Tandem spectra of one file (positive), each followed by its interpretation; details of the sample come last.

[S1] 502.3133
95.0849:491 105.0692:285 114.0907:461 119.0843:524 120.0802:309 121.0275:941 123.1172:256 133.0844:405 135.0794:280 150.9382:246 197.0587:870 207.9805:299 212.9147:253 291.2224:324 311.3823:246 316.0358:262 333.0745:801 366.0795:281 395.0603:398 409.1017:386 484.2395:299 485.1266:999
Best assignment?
Tentative composition C29H44NO6+. This scan alone may not settle the call. It comes off at 0.4 min.

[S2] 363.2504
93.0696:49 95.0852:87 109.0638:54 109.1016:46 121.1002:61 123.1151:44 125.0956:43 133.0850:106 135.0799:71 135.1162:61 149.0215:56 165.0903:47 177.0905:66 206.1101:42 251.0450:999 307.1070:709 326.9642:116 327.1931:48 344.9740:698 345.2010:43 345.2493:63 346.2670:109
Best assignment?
Tentative composition C22H35O4+. This scan alone may not settle the call. It comes off at 0.5 min.

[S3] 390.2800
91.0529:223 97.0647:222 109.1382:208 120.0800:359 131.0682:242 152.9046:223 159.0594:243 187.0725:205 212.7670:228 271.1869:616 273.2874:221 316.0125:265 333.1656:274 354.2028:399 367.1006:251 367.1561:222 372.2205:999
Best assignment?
Fragments with one fitting formula: 120.0800 C8H10N+, 97.0647 C6H9O+, 91.0529 C7H7+. Possible markers: 120.0800 (phenylalanine immonium), 91.0529 (benzyl or tropylium). Formula: undetermined. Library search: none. It comes off at 0.6 min.

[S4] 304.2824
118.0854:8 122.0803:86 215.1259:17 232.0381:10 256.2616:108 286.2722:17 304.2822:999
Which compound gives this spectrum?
[M+H]+ of C17H37NO3; a weak lead is N,N-bis(2-hydroxyethyl)tridecan-1-amine oxide, CCCCCCCCCCCCC[N+]([O-])(CCO)CCO or something close to it. Likely class: Organonitrogen compounds. It comes off at 0.6 min.
Possible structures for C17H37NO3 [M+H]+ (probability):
  N,N-bis(2-hydroxyethyl)tridecan-1-amine oxide, CCCCCCCCCCCCC[N+]([O-])(CCO)CCO, p=39%
  none of these, p=61%
Annotated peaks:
  304.2822 = precursor
  286.2722 = C17H36NO2+ (H2O lost)
  256.2616 = C16H34NO+ (CH4O2 lost)
  122.0803 = C4H12NO3+ (C13H26 lost)
  118.0854 = C5H12NO2+ (C12H26O lost)

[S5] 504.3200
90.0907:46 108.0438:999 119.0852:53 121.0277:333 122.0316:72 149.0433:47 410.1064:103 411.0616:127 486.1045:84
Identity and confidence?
Fragments with one fitting formula: 119.0852 C9H11+, 108.0438 C6H6NO+. Formula: undetermined. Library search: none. It comes off at 0.8 min.

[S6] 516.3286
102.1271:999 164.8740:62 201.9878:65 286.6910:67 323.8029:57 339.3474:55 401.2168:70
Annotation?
Fragments with one fitting formula: 102.1271 C6H16N+. Formula candidates: C30H46NO6+ 0.22. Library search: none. It comes off at 1.0 min.

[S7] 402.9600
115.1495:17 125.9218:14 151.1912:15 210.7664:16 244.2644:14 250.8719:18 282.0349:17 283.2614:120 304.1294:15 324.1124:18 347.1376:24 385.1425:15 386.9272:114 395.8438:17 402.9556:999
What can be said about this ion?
Likely inorganic or metal-containing ion. This scan alone may not settle the call. It comes off at 1.0 min.

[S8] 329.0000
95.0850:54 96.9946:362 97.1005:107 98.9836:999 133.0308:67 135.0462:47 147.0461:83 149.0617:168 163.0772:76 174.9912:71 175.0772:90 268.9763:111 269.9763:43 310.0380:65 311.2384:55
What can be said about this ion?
Tentative composition C10H14KN2O4S2+. It comes off at 1.1 min.
Possible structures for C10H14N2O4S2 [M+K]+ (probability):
  sultiame, NS(=O)(=O)c1ccc(N2CCCCS2(=O)=O)cc1, p=42%
  none of these, p=58%
Annotated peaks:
  149.0617 = C6H13O2S+ (C4HKN2O2S lost)
  147.0461 = C6H11O2S+ (C4H3KN2O2S lost)
  135.0462 = C5H11O2S+ (C5H3KN2O2S lost)
  133.0308 = C5H9O2S+ (C5H5KN2O2S lost)
  98.9836 = C2H4KO2+
  97.1005 = C7H13+
  96.9946 = CH5O3S+
  95.0850 = C7H11+

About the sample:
Organism or sample type: Homo sapiens
Instrument: LTQ Orbitrap Velos
Preparation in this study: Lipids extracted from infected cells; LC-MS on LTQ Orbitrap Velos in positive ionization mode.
Sample: method: lipidomics, positive ionization, LTQ Orbitrap Velos; dose: MOI 5; material: cells; treatment: icSARS-CoV delta ORF6 mutant infection; strain: 2B4; time: 0 h post-infection
Data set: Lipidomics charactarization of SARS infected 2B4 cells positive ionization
